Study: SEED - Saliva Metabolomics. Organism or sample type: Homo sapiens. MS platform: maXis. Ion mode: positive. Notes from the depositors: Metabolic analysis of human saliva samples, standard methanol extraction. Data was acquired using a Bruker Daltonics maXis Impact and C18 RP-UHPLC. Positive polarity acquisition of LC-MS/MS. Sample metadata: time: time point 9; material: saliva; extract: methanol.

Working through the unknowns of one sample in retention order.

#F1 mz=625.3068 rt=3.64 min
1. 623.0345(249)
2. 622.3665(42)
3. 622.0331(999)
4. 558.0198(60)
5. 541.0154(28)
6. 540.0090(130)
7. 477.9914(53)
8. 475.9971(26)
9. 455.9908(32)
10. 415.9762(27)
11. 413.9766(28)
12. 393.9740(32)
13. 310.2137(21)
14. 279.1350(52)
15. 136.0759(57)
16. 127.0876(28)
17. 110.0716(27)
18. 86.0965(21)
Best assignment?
Ion C29H45N4O11+, likely [M+H]+ of C29H44N4O11; structure open. Some main peaks are unassigned, so the spectrum may be mixed.

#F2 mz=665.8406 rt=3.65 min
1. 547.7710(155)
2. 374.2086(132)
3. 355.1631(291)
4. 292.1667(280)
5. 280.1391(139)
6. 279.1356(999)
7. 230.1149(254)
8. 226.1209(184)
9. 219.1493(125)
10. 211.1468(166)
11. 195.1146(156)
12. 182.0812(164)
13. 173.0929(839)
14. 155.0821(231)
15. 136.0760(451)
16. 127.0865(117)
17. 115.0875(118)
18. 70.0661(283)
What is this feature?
By mass alone: 136.0760 C8H10NO+, 127.0865 C6H11N2O+. Possible markers: 136.0760 (tyrosine immonium). Formula: undetermined. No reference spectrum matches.

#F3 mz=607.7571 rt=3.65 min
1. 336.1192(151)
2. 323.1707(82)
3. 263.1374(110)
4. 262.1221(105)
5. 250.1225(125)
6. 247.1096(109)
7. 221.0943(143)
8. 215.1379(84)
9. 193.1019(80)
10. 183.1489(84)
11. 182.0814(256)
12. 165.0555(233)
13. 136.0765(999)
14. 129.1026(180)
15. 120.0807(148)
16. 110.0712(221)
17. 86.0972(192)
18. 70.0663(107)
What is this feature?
By mass alone: 129.1026 C6H13N2O+, 120.0807 C8H10N+. Formula: undetermined. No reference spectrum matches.

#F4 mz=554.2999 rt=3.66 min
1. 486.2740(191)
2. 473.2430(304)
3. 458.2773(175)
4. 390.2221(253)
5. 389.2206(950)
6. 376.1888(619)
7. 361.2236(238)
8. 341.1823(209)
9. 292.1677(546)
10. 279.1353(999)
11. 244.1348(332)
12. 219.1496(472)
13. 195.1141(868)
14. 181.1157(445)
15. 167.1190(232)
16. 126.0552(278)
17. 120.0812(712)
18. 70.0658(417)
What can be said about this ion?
By mass alone: 126.0552 C6H8NO2+, 120.0812 C8H10N+, 70.0658 C4H8N+. Possible markers: 120.0812 (phenylalanine immonium), 70.0658 (proline immonium). Formula: undetermined. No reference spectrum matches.

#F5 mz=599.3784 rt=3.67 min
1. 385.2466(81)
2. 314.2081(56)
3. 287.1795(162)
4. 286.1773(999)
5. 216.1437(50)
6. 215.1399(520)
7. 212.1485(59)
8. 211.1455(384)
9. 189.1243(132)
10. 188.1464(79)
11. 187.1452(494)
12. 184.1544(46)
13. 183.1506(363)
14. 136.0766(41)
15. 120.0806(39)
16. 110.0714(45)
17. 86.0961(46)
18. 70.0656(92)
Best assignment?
Ion C28H51N6O8+, likely [M+H]+ of C28H50N6O8; structure open.

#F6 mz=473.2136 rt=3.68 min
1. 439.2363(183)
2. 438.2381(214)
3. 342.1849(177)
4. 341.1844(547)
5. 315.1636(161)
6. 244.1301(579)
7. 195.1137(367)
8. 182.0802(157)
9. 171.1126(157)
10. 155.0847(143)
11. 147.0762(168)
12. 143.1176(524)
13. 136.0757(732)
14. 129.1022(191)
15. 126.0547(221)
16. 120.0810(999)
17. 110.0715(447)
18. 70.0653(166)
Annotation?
By mass alone: 155.0847 C12H11+, 143.1176 C7H15N2O+, 136.0757 C8H10NO+, 129.1022 C6H13N2O+, 126.0547 C6H8NO2+, 120.0810 C8H10N+, 70.0653 C4H8N+. Possible markers: 136.0757 (tyrosine immonium), 120.0810 (phenylalanine immonium), 70.0653 (proline immonium). Formula: undetermined. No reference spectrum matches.

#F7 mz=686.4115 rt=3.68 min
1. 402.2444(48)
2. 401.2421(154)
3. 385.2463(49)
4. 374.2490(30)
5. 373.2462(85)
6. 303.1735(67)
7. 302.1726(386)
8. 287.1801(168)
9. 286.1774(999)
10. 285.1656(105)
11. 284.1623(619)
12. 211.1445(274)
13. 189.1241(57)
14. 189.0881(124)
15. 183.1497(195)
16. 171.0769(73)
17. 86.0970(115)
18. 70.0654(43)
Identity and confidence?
Best ion formula, uncertain: C31H56N7O10+. A better scan would help confirm this. Estimated probability 0.64.
Peaks: m/z 401.2421 C23H33N2O4+; m/z 385.2463 C23H33N2O3+; m/z 286.1774 C14H20N7+; m/z 211.1445 C11H19N2O2+; m/z 189.0881 C8H9N6+; m/z 183.1497 C10H19N2O+; m/z 171.0769 C7H11N2O3+; m/z 86.0970 C5H12N+; m/z 70.0654 C4H8N+

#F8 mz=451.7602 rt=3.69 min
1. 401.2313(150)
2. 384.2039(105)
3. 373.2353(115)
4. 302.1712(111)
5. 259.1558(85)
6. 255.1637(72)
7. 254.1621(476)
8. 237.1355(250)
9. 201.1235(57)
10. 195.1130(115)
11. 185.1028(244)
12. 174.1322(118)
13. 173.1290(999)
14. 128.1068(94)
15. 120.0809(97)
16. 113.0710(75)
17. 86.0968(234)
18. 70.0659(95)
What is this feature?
By mass alone: 128.1068 C7H14NO+, 120.0809 C8H10N+, 113.0710 C5H9N2O+, 86.0968 C5H12N+. Possible markers: 86.0968 (leucine or isoleucine immonium). Formula: undetermined. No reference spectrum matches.

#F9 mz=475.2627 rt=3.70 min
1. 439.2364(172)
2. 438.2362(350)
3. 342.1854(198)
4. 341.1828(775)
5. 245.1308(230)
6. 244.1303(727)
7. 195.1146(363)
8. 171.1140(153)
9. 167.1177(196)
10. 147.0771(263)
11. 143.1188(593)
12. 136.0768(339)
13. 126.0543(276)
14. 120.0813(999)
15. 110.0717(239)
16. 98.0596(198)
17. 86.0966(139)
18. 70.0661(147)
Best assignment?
By mass alone: 167.1177 C9H15N2O+, 120.0813 C8H10N+, 86.0966 C5H12N+. Possible markers: 120.0813 (phenylalanine immonium). Formula: undetermined. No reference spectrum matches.

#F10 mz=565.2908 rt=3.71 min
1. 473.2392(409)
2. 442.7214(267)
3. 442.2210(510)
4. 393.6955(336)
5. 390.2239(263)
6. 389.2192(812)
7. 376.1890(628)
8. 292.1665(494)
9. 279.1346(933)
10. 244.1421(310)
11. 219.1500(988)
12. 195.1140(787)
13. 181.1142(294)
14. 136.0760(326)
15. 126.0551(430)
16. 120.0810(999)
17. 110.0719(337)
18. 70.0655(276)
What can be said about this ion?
By mass alone: 136.0760 C8H10NO+, 126.0551 C6H8NO2+, 120.0810 C8H10N+, 70.0655 C4H8N+. Possible markers: 136.0760 (tyrosine immonium), 120.0810 (phenylalanine immonium), 70.0655 (proline immonium). Formula: undetermined. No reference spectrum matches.

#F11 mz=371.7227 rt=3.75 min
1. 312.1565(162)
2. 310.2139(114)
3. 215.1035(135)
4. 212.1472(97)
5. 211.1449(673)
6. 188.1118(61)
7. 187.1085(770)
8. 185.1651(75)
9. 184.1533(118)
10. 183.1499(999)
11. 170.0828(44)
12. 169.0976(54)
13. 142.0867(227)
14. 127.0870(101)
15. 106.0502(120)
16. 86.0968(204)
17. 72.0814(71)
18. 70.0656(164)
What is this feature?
By mass alone: 142.0867 C7H12NO2+, 127.0870 C6H11N2O+, 106.0502 C3H8NO3+, 86.0968 C5H12N+, 72.0814 C4H10N+, 70.0656 C4H8N+. Possible markers: 86.0968 (leucine or isoleucine immonium), 70.0656 (proline immonium). Formula: undetermined. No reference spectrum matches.

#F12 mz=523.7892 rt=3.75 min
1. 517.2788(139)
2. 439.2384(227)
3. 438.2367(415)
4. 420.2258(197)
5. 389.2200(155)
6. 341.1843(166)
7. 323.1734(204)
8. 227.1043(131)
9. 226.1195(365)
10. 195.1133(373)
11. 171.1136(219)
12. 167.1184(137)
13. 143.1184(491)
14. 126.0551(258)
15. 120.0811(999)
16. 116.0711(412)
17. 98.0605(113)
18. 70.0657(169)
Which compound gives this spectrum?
By mass alone: 167.1184 C9H15N2O+, 143.1184 C7H15N2O+, 126.0551 C6H8NO2+, 120.0811 C8H10N+, 116.0711 C5H10NO2+, 98.0605 C5H8NO+, 70.0657 C4H8N+. Possible markers: 120.0811 (phenylalanine immonium), 70.0657 (proline immonium). Formula: undetermined. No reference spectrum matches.

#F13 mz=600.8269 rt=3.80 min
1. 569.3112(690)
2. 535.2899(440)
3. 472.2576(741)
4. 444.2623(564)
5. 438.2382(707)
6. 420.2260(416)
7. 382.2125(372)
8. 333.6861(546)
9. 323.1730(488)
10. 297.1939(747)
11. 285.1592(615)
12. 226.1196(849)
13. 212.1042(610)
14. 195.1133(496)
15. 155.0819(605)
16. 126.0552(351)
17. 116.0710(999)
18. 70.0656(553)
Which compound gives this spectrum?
By mass alone: 126.0552 C6H8NO2+, 116.0710 C5H10NO2+, 70.0656 C4H8N+. Possible markers: 70.0656 (proline immonium). Formula: undetermined. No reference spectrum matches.

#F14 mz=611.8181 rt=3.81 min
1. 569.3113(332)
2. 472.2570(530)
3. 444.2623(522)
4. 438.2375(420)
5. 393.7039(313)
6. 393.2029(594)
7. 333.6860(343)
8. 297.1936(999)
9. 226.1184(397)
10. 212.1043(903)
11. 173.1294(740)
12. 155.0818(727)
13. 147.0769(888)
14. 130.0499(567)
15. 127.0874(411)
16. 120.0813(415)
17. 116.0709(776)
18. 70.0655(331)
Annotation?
By mass alone: 130.0499 C5H8NO3+, 120.0813 C8H10N+, 116.0709 C5H10NO2+, 70.0655 C4H8N+. Possible markers: 120.0813 (phenylalanine immonium), 70.0655 (proline immonium). Formula: undetermined. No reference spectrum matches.

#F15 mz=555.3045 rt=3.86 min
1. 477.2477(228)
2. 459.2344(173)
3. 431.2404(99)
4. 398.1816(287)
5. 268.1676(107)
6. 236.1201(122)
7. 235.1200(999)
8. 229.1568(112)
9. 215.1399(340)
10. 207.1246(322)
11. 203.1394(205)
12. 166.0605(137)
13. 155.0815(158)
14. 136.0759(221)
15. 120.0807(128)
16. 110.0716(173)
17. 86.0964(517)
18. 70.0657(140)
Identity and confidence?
By mass alone: 136.0759 C8H10NO+, 120.0807 C8H10N+, 86.0964 C5H12N+, 70.0657 C4H8N+. Possible markers: 136.0759 (tyrosine immonium), 86.0964 (leucine or isoleucine immonium). Formula: undetermined. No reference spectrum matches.

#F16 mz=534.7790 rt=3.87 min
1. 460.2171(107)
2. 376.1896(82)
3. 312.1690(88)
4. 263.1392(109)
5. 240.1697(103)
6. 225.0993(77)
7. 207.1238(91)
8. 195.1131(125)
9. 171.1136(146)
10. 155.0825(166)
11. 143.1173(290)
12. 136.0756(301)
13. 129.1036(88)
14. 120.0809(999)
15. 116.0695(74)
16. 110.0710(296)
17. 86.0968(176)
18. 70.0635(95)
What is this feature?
By mass alone: 136.0756 C8H10NO+, 120.0809 C8H10N+, 116.0695 C5H10NO2+, 86.0968 C5H12N+. Possible markers: 136.0756 (tyrosine immonium), 120.0809 (phenylalanine immonium), 86.0968 (leucine or isoleucine immonium). Formula: undetermined. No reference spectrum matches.

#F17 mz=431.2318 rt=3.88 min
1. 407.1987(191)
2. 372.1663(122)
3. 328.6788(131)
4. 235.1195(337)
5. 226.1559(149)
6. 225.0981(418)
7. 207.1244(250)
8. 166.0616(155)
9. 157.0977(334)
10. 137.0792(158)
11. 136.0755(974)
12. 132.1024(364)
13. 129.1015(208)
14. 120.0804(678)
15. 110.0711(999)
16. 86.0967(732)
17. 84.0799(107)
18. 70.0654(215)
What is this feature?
By mass alone: 136.0755 C8H10NO+, 132.1024 C6H14NO2+, 120.0804 C8H10N+, 86.0967 C5H12N+, 84.0799 C5H10N+, 70.0654 C4H8N+. Possible markers: 136.0755 (tyrosine immonium), 120.0804 (phenylalanine immonium), 86.0967 (leucine or isoleucine immonium). Formula: undetermined. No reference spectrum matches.

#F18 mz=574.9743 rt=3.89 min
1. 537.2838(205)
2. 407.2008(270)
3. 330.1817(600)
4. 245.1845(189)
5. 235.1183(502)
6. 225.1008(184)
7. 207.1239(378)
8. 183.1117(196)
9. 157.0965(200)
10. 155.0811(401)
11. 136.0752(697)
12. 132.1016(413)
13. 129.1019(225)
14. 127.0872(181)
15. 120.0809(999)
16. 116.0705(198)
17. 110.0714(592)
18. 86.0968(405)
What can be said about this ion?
By mass alone: 120.0809 C8H10N+, 116.0705 C5H10NO2+, 86.0968 C5H12N+. Possible markers: 120.0809 (phenylalanine immonium), 86.0968 (leucine or isoleucine immonium). Formula: undetermined. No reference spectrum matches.

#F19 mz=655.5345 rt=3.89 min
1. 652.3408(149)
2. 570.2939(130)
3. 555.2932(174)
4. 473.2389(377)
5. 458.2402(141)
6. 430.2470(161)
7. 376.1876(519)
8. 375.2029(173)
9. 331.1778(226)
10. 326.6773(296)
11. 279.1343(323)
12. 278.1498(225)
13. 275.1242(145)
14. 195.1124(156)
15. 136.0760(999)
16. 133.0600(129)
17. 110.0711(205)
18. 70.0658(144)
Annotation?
By mass alone: 136.0760 C8H10NO+, 70.0658 C4H8N+. Possible markers: 136.0760 (tyrosine immonium). Formula: undetermined. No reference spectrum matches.

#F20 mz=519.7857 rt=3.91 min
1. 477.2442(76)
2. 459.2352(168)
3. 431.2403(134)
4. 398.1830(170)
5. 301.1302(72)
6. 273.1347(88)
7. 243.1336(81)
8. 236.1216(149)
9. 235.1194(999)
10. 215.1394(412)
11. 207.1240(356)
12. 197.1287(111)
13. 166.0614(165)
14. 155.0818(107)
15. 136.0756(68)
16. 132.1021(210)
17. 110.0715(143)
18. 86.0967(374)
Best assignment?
By mass alone: 136.0756 C8H10NO+, 132.1021 C6H14NO2+, 86.0967 C5H12N+. Possible markers: 86.0967 (leucine or isoleucine immonium). Formula: undetermined. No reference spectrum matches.

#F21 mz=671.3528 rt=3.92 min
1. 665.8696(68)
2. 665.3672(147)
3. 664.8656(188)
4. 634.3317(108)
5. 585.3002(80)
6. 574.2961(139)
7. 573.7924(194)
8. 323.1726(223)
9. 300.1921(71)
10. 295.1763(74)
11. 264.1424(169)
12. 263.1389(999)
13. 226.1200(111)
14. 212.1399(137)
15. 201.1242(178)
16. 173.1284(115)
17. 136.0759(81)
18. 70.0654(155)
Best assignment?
By mass alone: 136.0759 C8H10NO+, 70.0654 C4H8N+. Possible markers: 70.0654 (proline immonium). Formula: undetermined. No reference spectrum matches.

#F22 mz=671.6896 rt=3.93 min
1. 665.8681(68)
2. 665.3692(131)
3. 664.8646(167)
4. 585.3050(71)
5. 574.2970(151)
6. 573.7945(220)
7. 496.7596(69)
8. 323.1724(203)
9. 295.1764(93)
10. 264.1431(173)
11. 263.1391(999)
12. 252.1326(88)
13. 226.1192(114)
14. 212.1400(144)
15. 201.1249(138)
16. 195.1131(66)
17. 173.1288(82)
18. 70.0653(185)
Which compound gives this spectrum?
By mass alone: 70.0653 C4H8N+. Possible markers: 70.0653 (proline immonium). Formula: undetermined. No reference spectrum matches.

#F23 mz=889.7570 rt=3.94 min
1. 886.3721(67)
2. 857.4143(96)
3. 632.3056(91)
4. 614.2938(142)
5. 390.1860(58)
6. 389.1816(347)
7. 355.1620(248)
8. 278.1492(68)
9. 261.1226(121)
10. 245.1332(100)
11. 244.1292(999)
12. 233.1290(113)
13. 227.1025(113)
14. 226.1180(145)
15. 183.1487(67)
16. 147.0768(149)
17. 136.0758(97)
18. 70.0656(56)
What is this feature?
By mass alone: 136.0758 C8H10NO+, 70.0656 C4H8N+. Formula: undetermined. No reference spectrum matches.

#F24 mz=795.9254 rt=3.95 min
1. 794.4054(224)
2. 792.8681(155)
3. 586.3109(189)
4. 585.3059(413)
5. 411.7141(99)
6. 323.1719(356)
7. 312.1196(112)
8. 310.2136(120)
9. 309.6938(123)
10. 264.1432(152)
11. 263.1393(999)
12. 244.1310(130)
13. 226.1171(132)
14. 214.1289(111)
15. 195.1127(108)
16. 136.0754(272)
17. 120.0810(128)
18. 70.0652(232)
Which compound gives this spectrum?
By mass alone: 120.0810 C8H10N+, 70.0652 C4H8N+. Possible markers: 70.0652 (proline immonium). Formula: undetermined. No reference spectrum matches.

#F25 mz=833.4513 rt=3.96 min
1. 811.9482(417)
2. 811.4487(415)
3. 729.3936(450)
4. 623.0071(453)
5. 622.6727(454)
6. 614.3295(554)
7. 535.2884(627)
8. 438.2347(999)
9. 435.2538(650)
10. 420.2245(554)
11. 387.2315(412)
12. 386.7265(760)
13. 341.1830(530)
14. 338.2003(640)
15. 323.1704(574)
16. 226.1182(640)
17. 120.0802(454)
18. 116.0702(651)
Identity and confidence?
By mass alone: 120.0802 C8H10N+, 116.0702 C5H10NO2+. Possible markers: 120.0802 (phenylalanine immonium). Formula: undetermined. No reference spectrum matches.
